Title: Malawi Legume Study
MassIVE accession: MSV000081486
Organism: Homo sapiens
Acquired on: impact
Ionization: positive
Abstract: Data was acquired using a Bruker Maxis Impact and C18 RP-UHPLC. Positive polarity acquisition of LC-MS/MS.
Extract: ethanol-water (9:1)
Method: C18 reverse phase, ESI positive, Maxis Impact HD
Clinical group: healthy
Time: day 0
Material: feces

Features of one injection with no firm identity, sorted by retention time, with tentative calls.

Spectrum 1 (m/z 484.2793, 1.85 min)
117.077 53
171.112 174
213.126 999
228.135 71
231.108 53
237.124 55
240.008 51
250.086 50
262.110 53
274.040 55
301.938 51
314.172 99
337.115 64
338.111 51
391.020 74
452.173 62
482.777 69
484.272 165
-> Likely formula C22H37N5O7 ([M+H]+, ion C22H38N5O7+). This scan alone may not settle the call.
Fragment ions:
m/z 484.272 C22H38N5O7+ (precursor)
m/z 314.172 C14H24N3O5+ (loss of C8H14N2O2)
m/z 274.040 C7H8N5O7+
m/z 250.086 C16H12NO2+
m/z 237.124 C12H17N2O3+
m/z 231.108 C8H15N4O4+
m/z 228.135 C10H18N3O3+

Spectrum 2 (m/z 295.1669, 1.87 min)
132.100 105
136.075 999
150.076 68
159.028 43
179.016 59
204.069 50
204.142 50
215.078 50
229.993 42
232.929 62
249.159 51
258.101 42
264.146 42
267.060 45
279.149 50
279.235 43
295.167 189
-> Tentatively H-Tyr-Leu-OH, CC(C)CC(NC(=O)C(N)Cc1ccc(O)cc1)C(=O)O or a related isomer (C15H22N2O4, [M+H]+).
Fragment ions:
m/z 295.167 C15H23N2O4+ (precursor)
m/z 249.159 C14H21N2O2+ (loss of CH2O2)
m/z 150.076 C5H12NO4+ (loss of C10H11N)
m/z 136.075 C8H10NO+ (loss of C7H13NO3)

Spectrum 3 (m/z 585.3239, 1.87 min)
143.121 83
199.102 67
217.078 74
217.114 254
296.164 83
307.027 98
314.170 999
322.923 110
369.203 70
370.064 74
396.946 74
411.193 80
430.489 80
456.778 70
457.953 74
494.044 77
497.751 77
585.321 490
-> Likely formula C26H44N6O9 ([M+H]+, ion C26H45N6O9+). This scan alone may not settle the call.
Chance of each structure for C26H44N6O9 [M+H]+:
CC(N)C(=O)NC(C(=O)NC(C(=O)N1CCCC1C(=O)N1CCCC1C(=O)NC(C(=O)O)C(C)O)C(C)O)C(C)C (in silico) (14%)
something else (86%)
Fragment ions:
m/z 585.321 C26H45N6O9+ (precursor)
m/z 411.193 C23H27N2O5+ (loss of C3H18N4O4)
m/z 369.203 C18H29N2O6+
m/z 314.170 C14H24N3O5+
m/z 296.164 C19H22NO2+

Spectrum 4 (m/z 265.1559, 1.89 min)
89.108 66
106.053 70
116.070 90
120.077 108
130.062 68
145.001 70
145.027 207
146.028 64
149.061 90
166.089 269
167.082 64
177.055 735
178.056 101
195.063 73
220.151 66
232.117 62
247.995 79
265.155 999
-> Likely formula C14H20N2O3 ([M+H]+, ion C14H21N2O3+).
Chance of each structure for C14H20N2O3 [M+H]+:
Feruloylputrescine, COc1cc(C=CC(=O)NCCCCN)ccc1O (34%)
COc1ccc(C=CC(=O)NCCCCN)cc1O (10%)
something else (56%)
Fragment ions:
m/z 265.155 C14H21N2O3+ (precursor)
m/z 177.055 C10H9O3+ (loss of C4H12N2)
m/z 167.082 C8H11N2O2+ (loss of C6H10O)
m/z 145.027 C9H5O2+ (loss of C5H16N2O)
m/z 116.070 C5H10NO2+ (loss of C9H11NO)
m/z 89.108 C4H13N2+ (loss of C10H8O3)

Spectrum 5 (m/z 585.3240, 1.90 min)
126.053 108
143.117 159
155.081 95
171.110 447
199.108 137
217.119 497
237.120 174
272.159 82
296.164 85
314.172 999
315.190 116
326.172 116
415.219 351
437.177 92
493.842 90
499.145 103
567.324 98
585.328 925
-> Likely formula C26H44N6O9 ([M+H]+, ion C26H45N6O9+). This scan alone may not settle the call.
Chance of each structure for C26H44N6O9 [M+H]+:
CC(N)C(=O)NC(C(=O)NC(C(=O)N1CCCC1C(=O)N1CCCC1C(=O)NC(C(=O)O)C(C)O)C(C)O)C(C)C (in silico) (14%)
something else (86%)
Fragment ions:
m/z 585.328 C26H45N6O9+ (precursor)
m/z 415.219 C18H31N4O7+ (loss of C8H14N2O2)
m/z 326.172 C15H24N3O5+
m/z 314.172 C14H24N3O5+
m/z 296.164 C19H22NO2+
m/z 237.120 C7H17N4O5+
m/z 199.108 C9H15N2O3+
m/z 143.117 C7H15N2O+

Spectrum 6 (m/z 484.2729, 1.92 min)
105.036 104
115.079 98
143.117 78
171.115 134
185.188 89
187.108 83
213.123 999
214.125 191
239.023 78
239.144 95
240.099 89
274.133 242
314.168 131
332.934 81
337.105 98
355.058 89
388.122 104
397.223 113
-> Best ion formula, uncertain: C22H38N5O7+. This scan alone may not settle the call.
Fragment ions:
m/z 314.168 C9H24N5O7+ (loss of C13H14)
m/z 239.144 C17H19O+
m/z 213.123 C10H17N2O3+
m/z 187.108 C8H15N2O3+
m/z 143.117 C7H15N2O+

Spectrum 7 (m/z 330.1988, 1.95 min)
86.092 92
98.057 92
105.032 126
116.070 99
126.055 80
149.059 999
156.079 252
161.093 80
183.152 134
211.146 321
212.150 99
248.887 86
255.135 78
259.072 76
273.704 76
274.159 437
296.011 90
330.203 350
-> Low-mass fragments fit 116.070 C5H10NO2+.

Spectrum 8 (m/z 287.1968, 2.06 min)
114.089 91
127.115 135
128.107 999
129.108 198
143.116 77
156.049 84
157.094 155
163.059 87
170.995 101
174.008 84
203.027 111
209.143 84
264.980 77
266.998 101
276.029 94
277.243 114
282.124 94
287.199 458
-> Likely formula C14H26N2O4 ([M+H]+, ion C14H27N2O4+). Class: Carboxylic acids and derivatives. This scan alone may not settle the call.
Fragment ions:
m/z 287.199 C14H27N2O4+ (precursor)
m/z 128.107 C7H14NO+ (loss of C7H13NO3)

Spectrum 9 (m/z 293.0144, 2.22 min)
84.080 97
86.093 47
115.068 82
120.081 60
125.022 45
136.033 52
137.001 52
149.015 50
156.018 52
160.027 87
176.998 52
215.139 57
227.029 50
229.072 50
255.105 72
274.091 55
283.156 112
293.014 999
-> Best ion formula, uncertain: C9H10N4NaO2S2+. This scan alone may not settle the call.

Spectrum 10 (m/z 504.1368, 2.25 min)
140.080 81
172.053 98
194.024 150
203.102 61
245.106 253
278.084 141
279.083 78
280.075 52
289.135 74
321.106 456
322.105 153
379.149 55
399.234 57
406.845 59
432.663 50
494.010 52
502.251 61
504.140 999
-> Unassigned.

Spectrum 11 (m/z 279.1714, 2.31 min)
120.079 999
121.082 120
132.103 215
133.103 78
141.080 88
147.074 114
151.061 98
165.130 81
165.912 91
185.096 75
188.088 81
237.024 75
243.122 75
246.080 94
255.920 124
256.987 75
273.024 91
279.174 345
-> Likely formula C15H22N2O3 ([M+H]+, ion C15H23N2O3+). Class: Carboxylic acids and derivatives.
Fragment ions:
m/z 279.174 C15H23N2O3+ (precursor)
m/z 185.096 C13H13O+ (loss of C2H10N2O2)
m/z 132.103 C6H14NO2+ (loss of C9H9NO)

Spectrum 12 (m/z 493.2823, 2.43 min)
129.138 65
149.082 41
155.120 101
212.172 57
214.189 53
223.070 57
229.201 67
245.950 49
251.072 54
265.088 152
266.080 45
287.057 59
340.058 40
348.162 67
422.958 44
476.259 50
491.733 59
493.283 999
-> Composition C28H37N4O4+; not identified further. This scan alone may not settle the call.

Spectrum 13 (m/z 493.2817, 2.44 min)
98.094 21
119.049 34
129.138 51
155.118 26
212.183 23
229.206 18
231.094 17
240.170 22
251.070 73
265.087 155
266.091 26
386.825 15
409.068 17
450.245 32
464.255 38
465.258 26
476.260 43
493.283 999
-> Tentatively O=C1C2c3cc(ccc3OC2c2ccc(O)cc2)C2CC(O)=NCCCN1CCCCNCCCN2 or a related isomer (C28H36N4O4, [M+H]+). This scan alone may not settle the call.
Chance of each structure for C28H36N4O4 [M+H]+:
O=C1C2c3cc(ccc3OC2c2ccc(O)cc2)C2CC(O)=NCCCN1CCCCNCCCN2 (38%)
O=C1CC2NCCCNCCCCN(CCCN1)C(=O)C1c3c(cccc32)OC1c1ccc(O)cc1 (11%)
O=C1CC2NCCCNCCCCN(CCCN1)C(=O)C=Cc1ccc(O)c(c1)Oc1ccc2cc1 (5%)
something else (46%)
Fragment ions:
m/z 493.283 C28H37N4O4+ (precursor)
m/z 464.255 C27H34N3O4+ (loss of CH3N)
m/z 265.087 C17H13O3+
m/z 251.070 C16H11O3+
m/z 240.170 C12H22N3O2+
m/z 155.118 C8H15N2O+
m/z 129.138 C7H17N2+
m/z 119.049 C8H7O+

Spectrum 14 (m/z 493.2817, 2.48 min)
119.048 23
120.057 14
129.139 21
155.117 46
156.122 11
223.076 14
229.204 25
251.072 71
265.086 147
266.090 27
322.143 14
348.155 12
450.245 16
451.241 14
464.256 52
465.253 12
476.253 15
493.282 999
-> Tentatively O=C1C2c3cc(ccc3OC2c2ccc(O)cc2)C2CC(O)=NCCCN1CCCCNCCCN2 or a related isomer (C28H36N4O4, [M+H]+).
Chance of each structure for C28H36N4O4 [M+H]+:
O=C1C2c3cc(ccc3OC2c2ccc(O)cc2)C2CC(O)=NCCCN1CCCCNCCCN2 (35%)
O=C1CC2NCCCNCCCCN(CCCN1)C(=O)C=Cc1ccc(O)c(c1)Oc1ccc2cc1 (12%)
O=C1CC2NCCCNCCCCN(CCCN1)C(=O)C1c3c(cccc32)OC1c1ccc(O)cc1 (11%)
O=C1CC2NCCCCNCCCN(CCCN1)C(=O)C1c3cc2ccc3OC1c1ccc(O)cc1 (6%)
something else (36%)
Fragment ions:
m/z 493.282 C28H37N4O4+ (precursor)
m/z 476.253 C28H34N3O4+ (loss of NH3)
m/z 465.253 C26H33N4O4+ (loss of C2H4)
m/z 464.256 C27H34N3O4+ (loss of CH3N)
m/z 265.086 C17H13O3+
m/z 251.072 C16H11O3+
m/z 223.076 C15H11O2+
m/z 155.117 C8H15N2O+
m/z 129.139 C7H17N2+

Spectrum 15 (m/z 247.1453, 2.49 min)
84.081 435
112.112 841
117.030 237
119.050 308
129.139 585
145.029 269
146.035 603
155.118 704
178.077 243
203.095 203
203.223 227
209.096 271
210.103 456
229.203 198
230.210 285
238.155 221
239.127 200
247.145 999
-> Best ion formula, uncertain: C14H19N2O2+. This scan alone may not settle the call.

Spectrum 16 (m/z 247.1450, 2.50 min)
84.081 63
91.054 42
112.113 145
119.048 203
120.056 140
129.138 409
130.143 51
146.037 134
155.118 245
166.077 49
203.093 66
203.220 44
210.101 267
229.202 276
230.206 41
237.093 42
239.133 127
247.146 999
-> Best ion formula, uncertain: C14H19N2O2+. This scan alone may not settle the call.

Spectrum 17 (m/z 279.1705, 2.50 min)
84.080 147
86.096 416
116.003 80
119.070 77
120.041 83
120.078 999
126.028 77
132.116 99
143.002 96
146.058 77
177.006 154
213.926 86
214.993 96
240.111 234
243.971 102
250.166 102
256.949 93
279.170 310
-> Likely formula C15H22N2O3 ([M+H]+, ion C15H23N2O3+). Class: Carboxylic acids and derivatives.
Chance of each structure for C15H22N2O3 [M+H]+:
H-Leu-Phe-OH, CC(C)CC(N)C(=O)NC(Cc1ccccc1)C(=O)O (15%)
2-(2-aminohexanoylamino)-3-phenylpropanoic acid, CCCCC(N)C(=O)NC(Cc1ccccc1)C(=O)O (3%)
something else (82%)
Fragment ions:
m/z 279.170 C15H23N2O3+ (precursor)
m/z 119.070 C5H11O3+ (loss of C10H12N2)
m/z 86.096 C5H12N+ (loss of C10H11NO3)
m/z 84.080 C5H10N+ (loss of C10H13NO3)

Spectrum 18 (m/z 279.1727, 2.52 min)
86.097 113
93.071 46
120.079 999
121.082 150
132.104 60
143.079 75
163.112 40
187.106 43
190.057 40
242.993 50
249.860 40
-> Tentatively H-Leu-Phe-OH, CC(C)CC(N)C(=O)NC(Cc1ccccc1)C(=O)O or a related isomer (C15H22N2O3, [M+H]+). This scan alone may not settle the call.
Chance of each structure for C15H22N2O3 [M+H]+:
H-Leu-Phe-OH, CC(C)CC(N)C(=O)NC(Cc1ccccc1)C(=O)O (20%)
H-Ile-Phe, CCC(C)C(N)C(=O)NC(Cc1ccccc1)C(=O)O (5%)
something else (75%)
Fragment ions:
m/z 163.112 C11H15O+ (loss of C4H8N2O2)
m/z 93.071 C7H9+ (loss of C8H14N2O3)
m/z 86.097 C5H12N+ (loss of C10H11NO3)

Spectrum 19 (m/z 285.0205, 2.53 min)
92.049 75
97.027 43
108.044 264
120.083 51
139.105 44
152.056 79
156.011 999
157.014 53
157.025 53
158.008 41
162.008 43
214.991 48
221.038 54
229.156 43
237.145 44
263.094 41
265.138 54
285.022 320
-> [M+H]+ of C10H9ClN4O2S; best candidate, uncertain: Sulfachloropyridazine, Nc1ccc(S(=O)(=O)Nc2ccc(Cl)nn2)cc1.
Chance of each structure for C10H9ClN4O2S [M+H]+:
Sulfachloropyridazine, Nc1ccc(S(=O)(=O)Nc2ccc(Cl)nn2)cc1 (56%)
Sulfaclozine, Nc1ccc(S(=O)(=O)Nc2cncc(Cl)n2)cc1 (37%)
something else (7%)
Fragment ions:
m/z 285.022 C10H10ClN4O2S+ (precursor)
m/z 221.038 C10H9N2O2S+ (loss of HClN2)
m/z 156.011 C6H6NO2S+ (loss of C4H4ClN3)
m/z 108.044 C6H6NO+ (loss of C4H4ClN3OS)
m/z 92.049 C6H6N+ (loss of C4H4ClN3O2S)

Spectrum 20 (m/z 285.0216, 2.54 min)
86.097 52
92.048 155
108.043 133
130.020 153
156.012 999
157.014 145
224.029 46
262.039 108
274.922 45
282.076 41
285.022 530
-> [M+H]+ of C10H9ClN4O2S; best candidate, uncertain: Sulfachloropyridazine, Nc1ccc(S(=O)(=O)Nc2ccc(Cl)nn2)cc1. Class: Benzene and substituted derivatives. This scan alone may not settle the call.
Chance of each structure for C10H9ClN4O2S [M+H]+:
Sulfachloropyridazine, Nc1ccc(S(=O)(=O)Nc2ccc(Cl)nn2)cc1 (52%)
Sulfaclozine, Nc1ccc(S(=O)(=O)Nc2cncc(Cl)n2)cc1 (33%)
something else (15%)
Fragment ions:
m/z 285.022 C10H10ClN4O2S+ (precursor)
m/z 156.012 C6H6NO2S+ (loss of C4H4ClN3)
m/z 108.043 C6H6NO+ (loss of C4H4ClN3OS)

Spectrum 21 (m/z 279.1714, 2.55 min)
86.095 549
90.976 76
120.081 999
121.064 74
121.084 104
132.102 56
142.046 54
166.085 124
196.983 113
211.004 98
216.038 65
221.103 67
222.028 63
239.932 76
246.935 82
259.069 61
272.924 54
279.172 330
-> Tentatively H-Leu-Phe-OH, CC(C)CC(N)C(=O)NC(Cc1ccccc1)C(=O)O or a related isomer (C15H22N2O3, [M+H]+).
Chance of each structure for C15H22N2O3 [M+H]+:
H-Leu-Phe-OH, CC(C)CC(N)C(=O)NC(Cc1ccccc1)C(=O)O (23%)
H-Ile-Phe, CCC(C)C(N)C(=O)NC(Cc1ccccc1)C(=O)O (5%)
something else (72%)
Fragment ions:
m/z 279.172 C15H23N2O3+ (precursor)
m/z 166.085 C9H12NO2+ (loss of C6H11NO)
m/z 132.102 C6H14NO2+ (loss of C9H9NO)
m/z 121.064 C8H9O+ (loss of C7H14N2O2)
m/z 120.081 C8H10N+ (loss of C7H13NO3)
m/z 86.095 C5H12N+ (loss of C10H11NO3)

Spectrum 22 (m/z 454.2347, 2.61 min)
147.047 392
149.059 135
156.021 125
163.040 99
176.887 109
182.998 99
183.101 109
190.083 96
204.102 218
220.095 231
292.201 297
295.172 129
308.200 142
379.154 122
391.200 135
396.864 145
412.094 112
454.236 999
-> Best ion formula, uncertain: C25H32N3O5+.

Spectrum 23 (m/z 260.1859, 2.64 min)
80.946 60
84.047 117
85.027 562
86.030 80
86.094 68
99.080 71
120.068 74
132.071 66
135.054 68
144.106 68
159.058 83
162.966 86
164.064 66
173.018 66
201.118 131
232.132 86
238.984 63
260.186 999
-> Composition C13H26NO4+; not identified further.

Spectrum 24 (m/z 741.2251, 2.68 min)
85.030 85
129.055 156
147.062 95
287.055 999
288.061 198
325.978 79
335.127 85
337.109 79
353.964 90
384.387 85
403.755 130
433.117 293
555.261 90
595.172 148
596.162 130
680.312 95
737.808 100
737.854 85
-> Likely formula C33H40O19 ([M+H]+, ion C33H41O19+).
Chance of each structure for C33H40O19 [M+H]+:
CC1OC(Oc2c(-c3ccc(O)cc3)oc3cc(OC4OC(CO)C(O)C(O)C4OC4OC(C)C(O)C(O)C4O)cc(O)c3c2=O)C(O)C(O)C1O (22%)
CC1OC(OCC2OC(Oc3c(-c4ccc(OC5OC(C)C(O)C(O)C5O)cc4)oc4cc(O)cc(O)c4c3=O)C(O)C(O)C2O)C(O)C(O)C1O (4%)
something else (74%)
Fragment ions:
m/z 433.117 C14H25O15+
m/z 337.109 C20H17O5+
m/z 335.127 C21H19O4+
m/z 287.055 C15H11O6+
m/z 129.055 C6H9O3+

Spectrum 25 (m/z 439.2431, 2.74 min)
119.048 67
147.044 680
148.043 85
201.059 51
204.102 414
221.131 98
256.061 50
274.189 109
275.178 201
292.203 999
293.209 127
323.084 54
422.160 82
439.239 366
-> Tentative formulas, best first: C22H35N2O7+ 0.11.
